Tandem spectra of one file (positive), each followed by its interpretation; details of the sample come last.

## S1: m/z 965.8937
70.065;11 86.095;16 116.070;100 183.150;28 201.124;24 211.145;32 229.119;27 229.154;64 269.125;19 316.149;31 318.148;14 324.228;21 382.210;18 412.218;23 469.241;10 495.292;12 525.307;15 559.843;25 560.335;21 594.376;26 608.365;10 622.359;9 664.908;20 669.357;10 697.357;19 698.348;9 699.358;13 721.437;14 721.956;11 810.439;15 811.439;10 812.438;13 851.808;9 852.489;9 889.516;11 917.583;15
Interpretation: Low-mass fragments fit 116.070 C5H10NO2+, 86.095 C5H12N+, 70.065 C4H8N+. Retention 5.6 min.

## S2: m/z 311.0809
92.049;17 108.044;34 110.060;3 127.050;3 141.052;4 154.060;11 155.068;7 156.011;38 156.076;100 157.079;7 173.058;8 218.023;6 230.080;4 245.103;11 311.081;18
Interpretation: Likely Sulfadimethoxine, COc1cc(NS(=O)(=O)c2ccc(N)cc2)nc(OC)n1 (C12H14N4O4S, [M+H]+). Confidence 0.79. Retention 4.4 min.
Chance of each structure for C12H14N4O4S [M+H]+: Sulfadimethoxine, COc1cc(NS(=O)(=O)c2ccc(N)cc2)nc(OC)n1 (0.79); sulphamoprine, COc1cc(OC)nc(NS(=O)(=O)c2ccc(N)cc2)n1 (0.09); Sulfadoxine, COc1ncnc(NS(=O)(=O)c2ccc(N)cc2)c1OC (0.05); something else (0.07)
Peaks: 92.049 C6H6N+; 108.044 C6H6NO+; 154.060 C6H8N3O2+; 156.011 C6H6NO2S+; 156.076 C6H10N3O2+; 218.023 C6H8N3O4S+ (C6H7N lost); 245.103 C12H13N4O2+ (H2O2S lost); 311.081 C12H15N4O4S+ (precursor)

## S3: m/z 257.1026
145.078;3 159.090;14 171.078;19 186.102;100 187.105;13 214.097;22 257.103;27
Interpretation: Likely Lumiflavin, Cc1cc2nc3c(O)nc(=O)nc-3n(C)c2cc1C (C13H12N4O2, [M+H]+). Likely class: Pteridines and derivatives. Confidence 0.80. Retention 3.6 min.
Chance of each structure for C13H12N4O2 [M+H]+: Lumiflavin, Cc1cc2nc3c(O)nc(=O)nc-3n(C)c2cc1C (0.80); something else (0.20)
Peaks: 159.090 C10H11N2+ (C3H2N2O2 lost); 171.078 C10H9N3+•; 186.102 C11H12N3+ (C2HNO2 lost); 214.097 C12H12N3O+ (HNCO lost); 257.103 C13H13N4O2+ (precursor)

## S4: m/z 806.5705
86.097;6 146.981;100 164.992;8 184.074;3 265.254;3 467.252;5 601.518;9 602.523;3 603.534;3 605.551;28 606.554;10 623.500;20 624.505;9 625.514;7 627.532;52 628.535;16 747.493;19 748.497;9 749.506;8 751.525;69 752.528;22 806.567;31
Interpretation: Best ion formula, uncertain: C46H81NO8P+. Likely class: Glycerophospholipids. Confidence 0.78. Retention 8.9 min.
Peaks: 467.252 C25H40O6P+; 601.518 C39H69O4+; 627.532 C41H71O4+; 747.493 C43H72O8P+ (C3H9N lost); 749.506 C43H74O8P+ (C3H7N lost); 751.525 C43H76O8P+ (C3H5N lost); 806.567 C46H81NO8P+ (precursor)

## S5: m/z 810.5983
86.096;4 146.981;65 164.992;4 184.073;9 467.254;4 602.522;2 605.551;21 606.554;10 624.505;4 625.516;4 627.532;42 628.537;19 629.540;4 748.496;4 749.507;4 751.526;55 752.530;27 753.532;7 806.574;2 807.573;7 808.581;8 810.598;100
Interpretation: Ion formula C44H86NNaO8P+; adduct and structure open. A better scan would help confirm this. Confidence 0.92. Retention 8.9 min.
Peaks: 86.096 C5H12N+; 146.981 C2H5NaO4P+; 164.992 C2H7NaO5P+; 467.254 C23H41NaO6P+; 624.505 C35H72NNaO4P+; 751.526 C41H77NaO8P+ (C3H9N lost); 810.598 C44H86NNaO8P+ (precursor)

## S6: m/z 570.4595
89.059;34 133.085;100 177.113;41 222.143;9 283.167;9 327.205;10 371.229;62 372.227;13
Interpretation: Best ion formula, uncertain: C29H64NO9+. A better scan would help confirm this. Confidence 0.78. Retention 8.1 min.
Peaks: 89.059 C4H9O2+; 133.085 C6H13O3+

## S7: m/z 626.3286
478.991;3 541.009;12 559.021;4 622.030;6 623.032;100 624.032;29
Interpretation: Best ion formula, uncertain: C31H44N7O7+. Much of the strong signal is not assigned to this ion. Retention 4.0 min.

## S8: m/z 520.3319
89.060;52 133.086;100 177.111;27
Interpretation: Likely undecaethylene glycol, OCCOCCOCCOCCOCCOCCOCCOCCOCCOCCOCCO (C22H46O12, [M+NH4]+). Retention 3.7 min.

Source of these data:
Source given for the study: food metagenome
Instrument: maXis
Sample: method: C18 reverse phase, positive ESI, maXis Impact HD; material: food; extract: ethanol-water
Study: GFOP - Food - Plate1-26;28
